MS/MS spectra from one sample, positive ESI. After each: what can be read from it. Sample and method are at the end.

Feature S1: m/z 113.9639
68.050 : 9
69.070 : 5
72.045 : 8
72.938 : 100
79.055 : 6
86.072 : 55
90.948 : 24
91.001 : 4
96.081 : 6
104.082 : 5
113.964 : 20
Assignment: Likely iron adduct ion: FeC2H4NO+. Confidence 0.97. It comes off at 52.1 min.

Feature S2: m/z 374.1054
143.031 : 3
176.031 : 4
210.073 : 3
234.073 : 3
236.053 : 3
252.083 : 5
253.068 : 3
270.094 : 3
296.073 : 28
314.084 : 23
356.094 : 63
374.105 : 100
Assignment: Ion C13H21NNaO10+, likely [M+Na]+ of C13H21NO10; structure open. It comes off at 52.1 min.

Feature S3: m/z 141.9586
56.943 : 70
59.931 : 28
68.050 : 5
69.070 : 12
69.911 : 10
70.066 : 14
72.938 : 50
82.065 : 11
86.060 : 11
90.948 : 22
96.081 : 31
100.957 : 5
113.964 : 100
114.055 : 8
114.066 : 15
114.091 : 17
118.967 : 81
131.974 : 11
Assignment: Reads as inorganic or metal-containing ion. Confidence 0.80. It comes off at 52.1 min.

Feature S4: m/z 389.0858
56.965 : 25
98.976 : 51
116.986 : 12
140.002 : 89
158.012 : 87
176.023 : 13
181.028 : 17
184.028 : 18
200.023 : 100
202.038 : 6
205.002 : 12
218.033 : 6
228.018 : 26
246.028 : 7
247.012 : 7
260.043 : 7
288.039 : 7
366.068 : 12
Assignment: Likely calcium adduct ion: CaC13H21N2O9+. Confidence 0.54. It comes off at 52.1 min.

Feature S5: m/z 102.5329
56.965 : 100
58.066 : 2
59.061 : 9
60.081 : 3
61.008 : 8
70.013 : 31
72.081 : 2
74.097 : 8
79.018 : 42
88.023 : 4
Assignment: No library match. Formula: undetermined. It comes off at 52.1 min.

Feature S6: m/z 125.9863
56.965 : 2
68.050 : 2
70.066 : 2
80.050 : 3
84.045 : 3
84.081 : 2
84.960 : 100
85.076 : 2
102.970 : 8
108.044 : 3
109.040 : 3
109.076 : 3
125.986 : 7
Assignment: Likely calcium adduct ion: CaC3H4NO2+. Confidence 0.65. It comes off at 52.2 min.

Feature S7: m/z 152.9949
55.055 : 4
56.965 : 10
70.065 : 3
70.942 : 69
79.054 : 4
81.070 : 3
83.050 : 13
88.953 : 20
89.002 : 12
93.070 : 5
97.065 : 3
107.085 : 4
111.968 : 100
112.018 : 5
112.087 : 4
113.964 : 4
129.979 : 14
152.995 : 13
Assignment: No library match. Formula: undetermined. It comes off at 52.2 min.

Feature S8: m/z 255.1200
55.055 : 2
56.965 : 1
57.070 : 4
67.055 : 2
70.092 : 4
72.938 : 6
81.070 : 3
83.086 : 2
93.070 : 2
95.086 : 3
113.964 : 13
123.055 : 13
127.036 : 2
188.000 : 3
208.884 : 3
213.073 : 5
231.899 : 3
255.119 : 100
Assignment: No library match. Formula: undetermined. Losses from the precursor: C3H6 to 213.073. Low-mass fragments fit 123.055 C6H7N2O+, 95.086 C7H11+, 93.070 C7H9+, 83.086 C6H11+, 81.070 C6H9+, 67.055 C5H7+, 57.070 C4H9+, 55.055 C4H7+. It comes off at 52.2 min.

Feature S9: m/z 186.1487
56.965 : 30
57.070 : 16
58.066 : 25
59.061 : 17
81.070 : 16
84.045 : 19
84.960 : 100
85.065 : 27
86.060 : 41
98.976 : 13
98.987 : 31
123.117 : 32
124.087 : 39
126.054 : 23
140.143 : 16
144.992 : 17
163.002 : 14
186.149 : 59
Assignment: Ion formula probably C10H20NO2+. It comes off at 52.2 min.

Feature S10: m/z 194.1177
58.066 : 24 C3H8N+
107.049 : 17 C7H7O+ (loss of C4H9NO)
135.044 : 93 C8H7O2+ (loss of C3H9N)
176.070 : 2
194.117 : 100 C11H16NO2+ precursor
Assignment: [M]+ of C11H16NO2; best candidate, uncertain: (4-carboxyphenyl)methyl-trimethylazanium, C[N+](C)(C)Cc1ccc(C(=O)O)cc1. Confidence 0.58. It comes off at 52.2 min.
Ranked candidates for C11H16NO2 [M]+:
(4-carboxyphenyl)methyl-trimethylazanium, C[N+](C)(C)Cc1ccc(C(=O)O)cc1: 0.58
(3-carboxyphenyl)methyl-trimethylazanium, C[N+](C)(C)Cc1cccc(C(=O)O)c1: 0.06
other: 0.36

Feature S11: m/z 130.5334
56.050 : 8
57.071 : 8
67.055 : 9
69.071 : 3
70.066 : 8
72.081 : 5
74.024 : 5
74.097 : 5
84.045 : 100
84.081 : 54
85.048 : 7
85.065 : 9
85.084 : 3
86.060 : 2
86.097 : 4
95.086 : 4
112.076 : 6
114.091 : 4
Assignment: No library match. Formula: undetermined. It comes off at 52.3 min.

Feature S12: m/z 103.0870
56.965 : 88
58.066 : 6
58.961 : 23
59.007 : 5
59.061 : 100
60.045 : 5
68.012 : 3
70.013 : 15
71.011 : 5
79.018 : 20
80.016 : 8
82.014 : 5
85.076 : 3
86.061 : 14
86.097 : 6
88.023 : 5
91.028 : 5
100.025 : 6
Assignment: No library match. Formula: undetermined. Losses from the precursor: NH3 to 86.061. Low-mass fragments fit 86.061 C4H8NO+. It comes off at 52.3 min.

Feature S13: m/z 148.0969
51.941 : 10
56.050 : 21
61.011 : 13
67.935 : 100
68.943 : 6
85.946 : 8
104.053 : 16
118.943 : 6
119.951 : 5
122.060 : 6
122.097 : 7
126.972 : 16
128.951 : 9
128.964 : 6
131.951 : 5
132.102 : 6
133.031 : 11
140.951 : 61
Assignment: Ion formula probably C6H14NO3+. This scan alone may not settle the call. Much of the strong signal is not assigned to this ion. It comes off at 52.4 min.

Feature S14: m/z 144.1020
55.055 : 4
56.050 : 4
70.066 : 14 C4H8N+ (loss of C3H6O2)
70.089 : 6
70.093 : 5
84.045 : 18 C4H6NO+ (loss of C3H8O)
84.081 : 25 C5H10N+ (loss of C2H4O2)
84.960 : 70
85.065 : 10 C5H9O+ (loss of C2H5NO)
98.060 : 35 C5H8NO+ (loss of C2H6O)
98.097 : 100 C6H12N+ (loss of CH2O2)
102.970 : 4
117.070 : 4
120.965 : 4
125.986 : 5
126.055 : 4
126.091 : 10 C7H12NO+ (loss of H2O)
144.102 : 82 C7H14NO2+ precursor
Assignment: Ion formula probably C7H14NO2+. The call may need more than this one scan. Confidence 0.79. It comes off at 52.4 min.

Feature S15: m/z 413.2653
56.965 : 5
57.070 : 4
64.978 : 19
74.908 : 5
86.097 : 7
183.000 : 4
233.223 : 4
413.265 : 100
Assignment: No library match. Formula: undetermined. Low-mass fragments fit 86.097 C5H12N+, 57.070 C4H9+. It comes off at 52.5 min.

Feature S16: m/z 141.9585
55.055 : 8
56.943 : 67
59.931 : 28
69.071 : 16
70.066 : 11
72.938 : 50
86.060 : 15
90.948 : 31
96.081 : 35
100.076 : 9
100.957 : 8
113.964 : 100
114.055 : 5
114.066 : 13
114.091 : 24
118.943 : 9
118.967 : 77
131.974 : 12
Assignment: Reads as inorganic or metal-containing ion. Confidence 0.80. It comes off at 52.5 min.

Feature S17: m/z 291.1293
56.965 : 1
76.911 : 1
81.070 : 1
108.012 : 2 C6H5P+•
183.035 : 4 C12H8P+
184.043 : 2 C12H9P+•
184.058 : 1
185.051 : 2 C12H10P+
261.082 : 6 C18H14P+ (loss of C2H6)
262.089 : 2
291.128 : 100 C20H20P+ precursor
Assignment: Likely Ethyltriphenylphosphonium, CC[P+](c1ccccc1)(c1ccccc1)c1ccccc1 (C20H20P, [M]+). Confidence 0.85. It comes off at 52.5 min.
Ranked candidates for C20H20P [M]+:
Ethyltriphenylphosphonium, CC[P+](c1ccccc1)(c1ccccc1)c1ccccc1: 0.85
other: 0.15

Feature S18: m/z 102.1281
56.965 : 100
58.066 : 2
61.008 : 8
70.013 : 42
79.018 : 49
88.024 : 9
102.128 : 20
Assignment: Ion formula probably C6H16N+. The call may need more than this one scan. Much of the strong signal is not assigned to this ion. It comes off at 52.5 min.

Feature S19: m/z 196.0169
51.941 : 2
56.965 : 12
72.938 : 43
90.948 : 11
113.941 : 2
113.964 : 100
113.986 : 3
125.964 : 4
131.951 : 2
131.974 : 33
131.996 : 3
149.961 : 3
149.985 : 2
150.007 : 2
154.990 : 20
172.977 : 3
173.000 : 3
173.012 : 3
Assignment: Reads as inorganic or metal-containing ion. Confidence 0.80. It comes off at 52.5 min.

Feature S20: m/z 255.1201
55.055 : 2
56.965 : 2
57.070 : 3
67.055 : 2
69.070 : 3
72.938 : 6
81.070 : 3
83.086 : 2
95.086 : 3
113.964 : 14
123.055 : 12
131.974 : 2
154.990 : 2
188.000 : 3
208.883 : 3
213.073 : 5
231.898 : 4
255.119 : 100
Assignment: Ion formula probably C11H20NaO5+. The call may need more than this one scan. It comes off at 52.6 min.

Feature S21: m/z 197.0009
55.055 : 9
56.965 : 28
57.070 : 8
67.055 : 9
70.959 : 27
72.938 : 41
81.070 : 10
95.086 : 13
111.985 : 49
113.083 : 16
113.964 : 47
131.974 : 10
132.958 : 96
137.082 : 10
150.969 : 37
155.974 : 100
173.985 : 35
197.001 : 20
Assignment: Reads as inorganic or metal-containing ion. Confidence 0.80. It comes off at 52.6 min.

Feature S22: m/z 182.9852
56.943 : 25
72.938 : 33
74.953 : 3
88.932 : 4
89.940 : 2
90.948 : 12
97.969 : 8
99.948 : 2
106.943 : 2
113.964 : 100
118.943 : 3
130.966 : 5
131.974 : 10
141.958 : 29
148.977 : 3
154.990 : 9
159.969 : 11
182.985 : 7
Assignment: Reads as inorganic or metal-containing ion. Confidence 0.80. It comes off at 52.6 min.

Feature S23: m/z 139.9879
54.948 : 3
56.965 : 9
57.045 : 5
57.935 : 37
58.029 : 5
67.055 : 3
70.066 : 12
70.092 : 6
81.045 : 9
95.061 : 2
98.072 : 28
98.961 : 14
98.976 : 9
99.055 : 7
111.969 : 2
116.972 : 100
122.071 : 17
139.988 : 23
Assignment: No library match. Formula: undetermined. It comes off at 52.6 min.

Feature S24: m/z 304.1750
55.055 : 2
58.066 : 6
69.034 : 11 C4H5O+ (piece *C(=O)C(=C)C)
72.081 : 2
91.054 : 19 C7H7+
113.060 : 100 C6H9O2+ (piece *CCOC(=O)C(=C)C)
215.127 : 15 C11H19O4+ (loss of C3H7NO2)
Assignment: Likely C=C(C)C(=O)OCCOCCOCCOC(=O)C(=C)C (C14H22O6, [M+NH4]+). Class: Carboxylic acids and derivatives. Confidence 0.74. It comes off at 52.6 min.
Ranked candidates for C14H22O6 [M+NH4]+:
C=C(C)C(=O)OCCOCCOCCOC(=O)C(=C)C: 0.74
other: 0.26

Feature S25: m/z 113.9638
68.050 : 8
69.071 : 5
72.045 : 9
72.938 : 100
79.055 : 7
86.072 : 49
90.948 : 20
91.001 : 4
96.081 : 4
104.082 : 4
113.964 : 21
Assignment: Likely iron adduct ion: FeC2H4NO+. Confidence 0.97. It comes off at 52.6 min.

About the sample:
Instrument: Q Exactive Plus
Run type: blank
Method: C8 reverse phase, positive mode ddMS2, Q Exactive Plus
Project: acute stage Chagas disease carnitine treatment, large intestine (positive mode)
